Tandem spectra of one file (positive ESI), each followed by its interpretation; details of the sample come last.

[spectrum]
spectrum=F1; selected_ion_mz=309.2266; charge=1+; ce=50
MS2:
MZ=54.010|INT=32
MZ=59.049|INT=100 C3H7O+
MZ=124.861|INT=34
MZ=129.145|INT=34
MZ=296.000|INT=33
Assignment: Ion C15H33O6+, likely [M+H]+ of C15H32O6; structure open. This scan alone may not settle the call. (p = 0.75). RT = 1.6 min.
Candidates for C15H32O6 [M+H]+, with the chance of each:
PPG (5), CC(O)COC(C)COC(C)COC(C)COC(C)CO: 34%
other: 66%

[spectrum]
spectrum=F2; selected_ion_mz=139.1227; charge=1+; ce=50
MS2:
MZ=69.045|INT=4 C3H5N2+ (C5H10 lost)
MZ=83.060|INT=13 C4H7N2+ (C4H8 lost)
MZ=92.110|INT=5
MZ=121.040|INT=10
MZ=124.100|INT=5
MZ=139.123|INT=100 C8H15N2+ precursor
Assignment: Ion formula C8H15N2+; adduct and structure open. Class: Azoles. (p = 1.00). RT = 1.6 min.
Candidates, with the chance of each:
C4mim, CCCCn1cc[n+](C)c1 as [M]+: 30%
2-(2,2-dimethylpropyl)-4H-imidazole, CC(C)(C)CC1=NCC=N1 as [M+H]+: 3%
other: 67%

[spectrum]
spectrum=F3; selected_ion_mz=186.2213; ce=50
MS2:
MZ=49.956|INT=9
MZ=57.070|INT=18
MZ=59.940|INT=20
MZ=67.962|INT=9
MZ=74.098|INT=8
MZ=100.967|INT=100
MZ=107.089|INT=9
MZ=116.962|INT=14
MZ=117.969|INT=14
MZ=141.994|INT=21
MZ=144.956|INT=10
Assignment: Best ion formula, uncertain: C12H28N+. Some main peaks are unassigned, so the spectrum may be mixed. The spectrum may be mixed. RT = 1.6 min

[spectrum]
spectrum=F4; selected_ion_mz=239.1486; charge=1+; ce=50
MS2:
MZ=59.049|INT=13 C3H7O+
MZ=73.882|INT=9
MZ=89.060|INT=100 C4H9O2+
MZ=133.086|INT=20 C6H13O3+
Assignment: Ion C10H23O6+, likely [M+H]+ of C10H22O6; structure open. (p = 0.90). RT = 1.6 min.
Candidates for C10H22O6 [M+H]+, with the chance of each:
pentaethylene glycol, OCCOCCOCCOCCOCCO: 31%
other: 69%

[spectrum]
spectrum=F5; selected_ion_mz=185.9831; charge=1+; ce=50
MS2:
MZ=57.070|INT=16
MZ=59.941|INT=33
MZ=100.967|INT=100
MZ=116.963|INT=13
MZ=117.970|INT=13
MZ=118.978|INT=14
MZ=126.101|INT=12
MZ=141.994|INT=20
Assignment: Reads as inorganic or metal-containing ion. (p = 0.80). RT = 1.6 min

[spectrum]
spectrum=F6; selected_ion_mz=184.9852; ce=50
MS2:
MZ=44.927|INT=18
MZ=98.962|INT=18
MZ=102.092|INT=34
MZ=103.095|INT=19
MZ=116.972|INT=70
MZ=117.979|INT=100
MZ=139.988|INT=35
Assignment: Reads as inorganic or metal-containing ion. (p = 0.80). RT = 1.6 min

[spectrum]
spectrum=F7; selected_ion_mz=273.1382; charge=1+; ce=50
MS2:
MZ=57.907|INT=22
MZ=106.065|INT=34 C7H8N+
MZ=167.072|INT=48
MZ=180.081|INT=100 C13H10N+ (C6H7N lost)
MZ=273.137|INT=58 C19H17N2+ precursor
Assignment: Ion C19H17N2+, likely [M+H]+ of C19H16N2; structure open. (p = 0.87). RT = 1.6 min.
Candidates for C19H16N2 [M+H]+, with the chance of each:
9-(2-pyridin-2-ylethyl)carbazole, c1ccc(CCn2c3ccccc3c3ccccc32)nc1: 30%
9-(2-pyridin-4-ylethyl)carbazole, c1ccc2c(c1)c1ccccc1n2CCc1ccncc1: 18%
3-(carbazol-9-ylmethyl)aniline, Nc1cccc(Cn2c3ccccc3c3ccccc32)c1: 5%
other: 47%

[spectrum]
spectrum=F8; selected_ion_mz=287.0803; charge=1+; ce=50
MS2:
MZ=79.054|INT=20 C6H7+
MZ=81.070|INT=17 C6H9+
MZ=97.005|INT=51 CH6O3P+
MZ=99.927|INT=13
MZ=100.871|INT=14
MZ=111.021|INT=17 C2H8O3P+
MZ=177.068|INT=78 C7H14O3P+
MZ=180.081|INT=100
MZ=181.089|INT=22
Assignment: Best ion formula, uncertain: C9H21O6P2+. (p = 0.70). RT = 1.6 min.
Candidates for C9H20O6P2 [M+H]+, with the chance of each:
CCC1(COP(C)(=O)OC)COP(C)(=O)OC1: 37%
other: 63%

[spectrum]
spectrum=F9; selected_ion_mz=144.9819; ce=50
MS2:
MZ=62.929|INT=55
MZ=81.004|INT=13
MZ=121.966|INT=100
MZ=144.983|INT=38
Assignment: Reads as inorganic or metal-containing ion. This scan alone may not settle the call. (p = 0.78). RT = 1.6 min

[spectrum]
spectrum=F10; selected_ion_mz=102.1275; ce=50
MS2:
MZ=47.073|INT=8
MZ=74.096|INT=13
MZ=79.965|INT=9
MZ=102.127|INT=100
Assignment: Ion C6H16N+, likely [M+H]+ of C6H15N; structure open. RT = 1.6 min

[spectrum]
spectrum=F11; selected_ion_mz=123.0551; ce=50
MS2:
MZ=76.094|INT=9
MZ=80.050|INT=16 C5H6N+ (HNCO lost)
MZ=123.055|INT=100 C6H7N2O+ precursor
Assignment: Tentatively Nicotinamide, NC(=O)c1cccnc1 (C6H6N2O, [M+H]+). This scan alone may not settle the call. (p = 0.56). RT = 1.6 min.
Candidates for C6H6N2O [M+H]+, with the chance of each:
Nicotinamide, NC(=O)c1cccnc1: 56%
Isonicotinamide, NC(=O)c1ccncc1: 6%
other: 38%

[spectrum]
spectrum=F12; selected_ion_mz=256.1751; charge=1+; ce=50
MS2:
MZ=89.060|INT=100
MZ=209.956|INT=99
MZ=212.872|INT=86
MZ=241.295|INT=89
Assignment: Ion formula C10H26NO6+; adduct and structure open. Another ion of the same compound would help confirm this. RT = 1.6 min

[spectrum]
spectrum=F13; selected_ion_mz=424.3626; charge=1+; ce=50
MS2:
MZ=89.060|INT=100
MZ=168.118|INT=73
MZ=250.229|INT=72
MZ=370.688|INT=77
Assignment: Best ion formula, uncertain: C22H50NO6+. This scan alone may not settle the call. Some main peaks are unassigned, so the spectrum may be mixed. RT = 1.7 min

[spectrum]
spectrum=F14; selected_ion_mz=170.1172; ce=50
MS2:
MZ=41.039|INT=75 C3H5+
MZ=93.058|INT=79 C6H7N+•
MZ=103.121|INT=100
MZ=107.085|INT=96 C8H11+ (CH5NO2 lost)
Assignment: Best ion formula, uncertain: C9H16NO2+. (p = 0.85). RT = 1.7 min

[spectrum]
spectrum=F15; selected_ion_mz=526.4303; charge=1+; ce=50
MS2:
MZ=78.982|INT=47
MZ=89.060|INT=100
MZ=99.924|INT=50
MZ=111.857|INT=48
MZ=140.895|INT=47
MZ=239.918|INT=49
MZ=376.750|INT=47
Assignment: Best ion formula, uncertain: C27H60NO8+. This scan alone may not settle the call. Some main peaks are unassigned, so the spectrum may be mixed. RT = 1.7 min

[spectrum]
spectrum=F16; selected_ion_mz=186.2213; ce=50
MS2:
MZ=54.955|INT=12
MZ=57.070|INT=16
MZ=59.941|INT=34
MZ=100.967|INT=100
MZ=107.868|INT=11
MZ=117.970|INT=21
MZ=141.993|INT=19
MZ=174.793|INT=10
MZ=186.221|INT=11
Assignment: Best ion formula, uncertain: C12H28N+. This scan alone may not settle the call. Some main peaks are unassigned, so the spectrum may be mixed. The spectrum may be mixed. RT = 1.7 min

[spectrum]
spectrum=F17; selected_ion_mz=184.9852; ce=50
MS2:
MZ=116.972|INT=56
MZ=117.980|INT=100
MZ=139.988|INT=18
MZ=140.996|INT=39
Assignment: Reads as inorganic or metal-containing ion. (p = 0.65). RT = 1.7 min

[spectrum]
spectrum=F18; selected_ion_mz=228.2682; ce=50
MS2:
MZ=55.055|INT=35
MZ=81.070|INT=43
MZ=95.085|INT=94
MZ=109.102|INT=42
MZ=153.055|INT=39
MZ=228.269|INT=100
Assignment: Best ion formula, uncertain: C15H34N+. The spectrum may be mixed. RT = 1.7 min

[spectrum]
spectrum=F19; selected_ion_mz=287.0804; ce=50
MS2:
MZ=81.070|INT=26 C6H9+
MZ=97.005|INT=33 CH6O3P+
MZ=177.067|INT=100 C7H14O3P+
MZ=180.081|INT=82
MZ=181.088|INT=26
Assignment: Tentatively CCC1(COP(C)(=O)OC)COP(C)(=O)OC1 (C9H20O6P2, [M+H]+). This scan alone may not settle the call. (p = 0.66). RT = 1.7 min.
Candidates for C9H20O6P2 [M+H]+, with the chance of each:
CCC1(COP(C)(=O)OC)COP(C)(=O)OC1: 66%
other: 34%

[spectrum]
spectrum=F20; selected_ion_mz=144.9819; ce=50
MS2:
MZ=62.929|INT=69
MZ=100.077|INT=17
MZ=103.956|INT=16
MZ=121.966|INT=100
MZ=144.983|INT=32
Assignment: Reads as inorganic or metal-containing ion. (p = 0.65). RT = 1.7 min

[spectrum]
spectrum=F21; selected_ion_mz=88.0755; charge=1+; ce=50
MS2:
MZ=43.018|INT=19 C2H3O+ (C2H7N lost)
MZ=70.065|INT=42 C4H8N+ (H2O lost)
MZ=88.076|INT=100 C4H10NO+ precursor
Assignment: Ion C4H10NO+, likely [M+H]+ of C4H9NO; structure open. (p = 0.88). RT = 1.7 min.
Candidates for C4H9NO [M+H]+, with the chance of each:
Dimethylacetamide, CC(=O)N(C)C: 24%
3-aminobutan-2-one, CC(=O)C(C)N: 7%
pyrrolidin-3-ol, OC1CCNC1: 4%
2-(1-Aziridinyl)ethanol, OCCN1CC1: 3%
other: 62%

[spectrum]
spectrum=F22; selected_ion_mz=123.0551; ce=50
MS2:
MZ=76.094|INT=9
MZ=80.050|INT=19 C5H6N+ (HNCO lost)
MZ=81.070|INT=6
MZ=123.055|INT=100 C6H7N2O+ precursor
Assignment: Ion C6H7N2O+, likely [M+H]+ of C6H6N2O; structure open. (p = 0.79). RT = 1.7 min.
Candidates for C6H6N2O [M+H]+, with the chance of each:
Nicotinamide, NC(=O)c1cccnc1: 32%
Isonicotinamide, NC(=O)c1ccncc1: 8%
4H-pyrrolo[1,2-e][1,2,5]oxadiazine, C1=NOc2cccn2C1: 5%
other: 55%

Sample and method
Acquired on: Thermo Orbitrap Exploris 240
Run details: run type: blank
Project: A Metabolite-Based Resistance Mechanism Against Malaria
